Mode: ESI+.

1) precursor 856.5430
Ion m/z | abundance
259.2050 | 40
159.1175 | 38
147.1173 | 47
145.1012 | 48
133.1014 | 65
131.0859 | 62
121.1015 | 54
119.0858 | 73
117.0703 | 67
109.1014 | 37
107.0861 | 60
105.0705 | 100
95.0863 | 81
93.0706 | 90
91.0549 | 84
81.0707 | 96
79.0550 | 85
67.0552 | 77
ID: Small ions: 159.1175 C12H15+, 147.1173 C11H15+, 145.1012 C11H13+, 133.1014 C10H13+, 131.0859 C10H11+, 121.1015 C9H13+, 119.0858 C9H11+, 117.0703 C9H9+, 109.1014 C8H13+, 107.0861 C8H11+, 105.0705 C8H9+, 95.0863 C7H11+, 93.0706 C7H9+, 91.0549 C7H7+, 81.0707 C6H9+, 79.0550 C6H7+, 67.0552 C5H7+. Commonly read as 91.0549 (benzyl or tropylium), though other structures fit. No formula scored well. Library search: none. Retention 5.5 min.

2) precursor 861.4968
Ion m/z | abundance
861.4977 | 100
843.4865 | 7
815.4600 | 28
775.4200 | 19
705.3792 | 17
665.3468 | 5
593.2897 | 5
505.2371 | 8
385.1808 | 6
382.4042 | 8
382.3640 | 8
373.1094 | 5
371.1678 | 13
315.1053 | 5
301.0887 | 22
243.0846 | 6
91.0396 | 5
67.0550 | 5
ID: Precursor loses H2O to 843.4865, C2H6O to 815.4600. Small ions: 91.0396 C3H7O3+, 67.0550 C5H7+. No formula scored well. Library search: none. Retention 5.5 min.

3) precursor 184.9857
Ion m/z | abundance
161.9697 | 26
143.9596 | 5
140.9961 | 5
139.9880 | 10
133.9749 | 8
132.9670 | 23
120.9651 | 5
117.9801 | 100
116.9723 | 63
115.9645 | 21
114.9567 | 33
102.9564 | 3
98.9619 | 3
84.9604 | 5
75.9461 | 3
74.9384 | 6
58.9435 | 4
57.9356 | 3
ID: Likely inorganic or metal-containing ion. Retention 5.5 min.

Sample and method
Sample origin: Persicaria chinensis
Mass spectrometer: Q Exactive
Study design: A toy ecometabolomics dataset of leaf extracts from many tropical plant species, each species sampled once or twice. It was built for a workshop on synthesising plant metabolomics with biodiversity and ecology. There is no treatment contrast.
Method: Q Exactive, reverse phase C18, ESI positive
Material: leaves
Extract: ethyl acetate (100%)
Study: sdiv ecometabolomics toydataset
Repository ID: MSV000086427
